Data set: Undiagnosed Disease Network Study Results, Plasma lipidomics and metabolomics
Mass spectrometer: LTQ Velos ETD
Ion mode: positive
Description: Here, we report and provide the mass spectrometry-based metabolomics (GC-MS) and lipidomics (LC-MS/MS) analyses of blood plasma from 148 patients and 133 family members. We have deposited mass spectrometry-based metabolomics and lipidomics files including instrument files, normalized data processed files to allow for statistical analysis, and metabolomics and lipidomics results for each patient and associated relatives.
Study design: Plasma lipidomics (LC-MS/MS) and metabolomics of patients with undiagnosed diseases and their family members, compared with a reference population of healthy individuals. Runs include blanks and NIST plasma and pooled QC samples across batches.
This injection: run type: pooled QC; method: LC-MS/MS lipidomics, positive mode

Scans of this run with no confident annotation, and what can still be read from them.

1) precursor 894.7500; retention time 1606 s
> 549.491;1000 = C38H63NO+•
> 877.757;735
> 575.505;501 = C40H65NO+•
> 573.509;313 = C34H69O6+
> 621.502;258
> 623.525;115 = C38H71O6+
> 599.524;113 = C36H71O6+
> 597.494;94
> 547.561;90
> 317.222;62
> 311.246;61
> 313.308;56
> 595.480;54
> 859.733;54
> 649.544;51
> 293.196;31
> 285.205;28
> 637.540;27
> 577.584;21
Annotation?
Tentative composition C57H100NO6+. Likely class: Glycerolipids.

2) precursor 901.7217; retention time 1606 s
> 621.488;1000 = C41H65O4+
> 622.388;127
> 623.458;123
> 619.555;108
> 599.522;73 = C36H71O6+
> 644.469;23
> 883.753;23
Identity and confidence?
Tentative composition C57H98NaO6+.

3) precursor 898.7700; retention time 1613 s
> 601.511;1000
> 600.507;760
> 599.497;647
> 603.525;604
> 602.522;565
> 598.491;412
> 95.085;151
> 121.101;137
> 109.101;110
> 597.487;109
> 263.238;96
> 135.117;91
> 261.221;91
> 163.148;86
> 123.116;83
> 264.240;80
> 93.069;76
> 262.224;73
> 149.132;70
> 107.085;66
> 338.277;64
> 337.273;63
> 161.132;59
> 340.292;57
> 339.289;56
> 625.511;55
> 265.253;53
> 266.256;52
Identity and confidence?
Composition C57H102NO6+; not identified further. What was isolated is the M+2 isotope of that ion.

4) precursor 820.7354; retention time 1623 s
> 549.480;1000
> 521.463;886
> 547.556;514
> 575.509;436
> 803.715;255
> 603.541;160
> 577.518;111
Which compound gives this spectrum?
Tentative composition C51H98NO6+. This scan alone may not settle the call.

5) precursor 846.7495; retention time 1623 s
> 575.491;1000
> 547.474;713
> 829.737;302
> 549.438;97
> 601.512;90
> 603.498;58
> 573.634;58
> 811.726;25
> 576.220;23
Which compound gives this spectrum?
Composition C53H100NO6+; not identified further.

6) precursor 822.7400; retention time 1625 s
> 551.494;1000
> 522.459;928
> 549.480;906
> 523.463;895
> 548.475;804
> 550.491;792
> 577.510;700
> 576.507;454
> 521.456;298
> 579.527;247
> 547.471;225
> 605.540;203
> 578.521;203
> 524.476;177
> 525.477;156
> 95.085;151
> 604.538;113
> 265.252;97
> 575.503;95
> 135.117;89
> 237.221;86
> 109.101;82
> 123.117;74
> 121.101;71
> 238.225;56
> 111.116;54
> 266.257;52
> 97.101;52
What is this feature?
Tentative composition C51H98NO6+. What was isolated is the M+2 isotope of that ion.

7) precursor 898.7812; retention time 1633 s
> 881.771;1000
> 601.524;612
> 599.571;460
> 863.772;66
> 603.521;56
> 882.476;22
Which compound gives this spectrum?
Tentative composition C57H104NO6+.

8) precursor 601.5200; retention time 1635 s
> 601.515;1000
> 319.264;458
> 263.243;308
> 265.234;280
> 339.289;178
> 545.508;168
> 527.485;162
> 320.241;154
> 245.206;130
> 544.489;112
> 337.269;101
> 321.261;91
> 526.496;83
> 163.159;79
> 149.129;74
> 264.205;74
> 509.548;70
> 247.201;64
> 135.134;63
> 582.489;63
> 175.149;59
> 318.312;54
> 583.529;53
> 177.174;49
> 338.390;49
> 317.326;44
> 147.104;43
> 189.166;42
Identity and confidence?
Tentative composition C39H69O4+. This scan alone may not settle the call.

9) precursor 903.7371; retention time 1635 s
> 623.498;1000 = C39H68NaO4+
> 621.525;722 = C42H69O3+
> 885.798;102
> 601.535;97 = C43H69O+
> 625.481;97
> 624.415;59
> 622.529;52
> 599.550;45
> 603.574;35
> 602.567;32
> 886.775;27
> 604.515;25
> 597.608;24
Best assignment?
Ion C57H100NaO6+, likely [M+Na]+ of C57H100O6; structure open. Likely class: Glycerolipids. This scan alone may not settle the call.

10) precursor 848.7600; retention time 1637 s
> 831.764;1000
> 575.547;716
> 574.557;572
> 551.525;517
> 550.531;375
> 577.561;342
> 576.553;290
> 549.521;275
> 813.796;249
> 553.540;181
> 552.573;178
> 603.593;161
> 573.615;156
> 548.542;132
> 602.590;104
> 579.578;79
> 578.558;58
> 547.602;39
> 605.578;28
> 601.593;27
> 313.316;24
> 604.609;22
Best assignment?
Tentative composition C53H100NO6+. What was isolated is the M+2 isotope of that ion.

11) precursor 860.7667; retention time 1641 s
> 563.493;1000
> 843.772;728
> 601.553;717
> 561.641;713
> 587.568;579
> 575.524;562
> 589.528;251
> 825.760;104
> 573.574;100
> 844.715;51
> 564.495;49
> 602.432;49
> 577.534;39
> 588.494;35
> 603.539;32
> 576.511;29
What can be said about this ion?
Tentative composition C54H102NO6+.

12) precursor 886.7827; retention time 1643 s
> 869.778;1000 = C56H103NO5+•
> 601.524;776
> 587.555;731
> 589.528;720
> 599.574;180 = C41H75O2+
> 851.790;112
> 603.534;48 = C39H71O4+
> 591.556;45
> 615.580;34
> 588.215;23
> 573.517;23
What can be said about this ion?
Composition C56H104NO6+; not identified further. Likely class: Glycerolipids. This scan alone may not settle the call.

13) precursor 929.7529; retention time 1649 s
> 647.523;1000
> 673.519;518
> 625.534;446 = C36H74NaO6+
> 599.531;219
> 648.534;170
> 649.538;115
> 674.521;101
> 626.522;85
> 597.503;84 = C34H70NaO6+
> 623.481;70
> 911.793;53
> 600.509;44
> 603.545;38
> 651.573;34
> 577.566;29
> 912.917;23
Identity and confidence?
Ion C59H102NaO6+, likely [M+Na]+ of C59H102O6; structure open. Likely class: Glycerolipids. This scan alone may not settle the call.

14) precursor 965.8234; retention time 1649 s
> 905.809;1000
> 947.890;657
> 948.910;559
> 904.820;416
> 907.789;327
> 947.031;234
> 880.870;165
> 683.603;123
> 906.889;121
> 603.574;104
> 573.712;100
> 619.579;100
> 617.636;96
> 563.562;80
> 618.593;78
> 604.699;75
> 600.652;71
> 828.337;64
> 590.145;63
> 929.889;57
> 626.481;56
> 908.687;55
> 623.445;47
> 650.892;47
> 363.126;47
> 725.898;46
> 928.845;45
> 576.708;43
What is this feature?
Tentative composition C61H109N2O6+. Another ion of the same compound would help confirm this.

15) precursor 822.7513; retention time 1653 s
> 549.474;1000 = C34H63NO4+•
> 523.460;651
> 577.486;452
> 551.447;245
> 805.699;101
> 521.510;21
What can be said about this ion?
Tentative composition C51H100NO6+. Likely class: Glycerolipids.
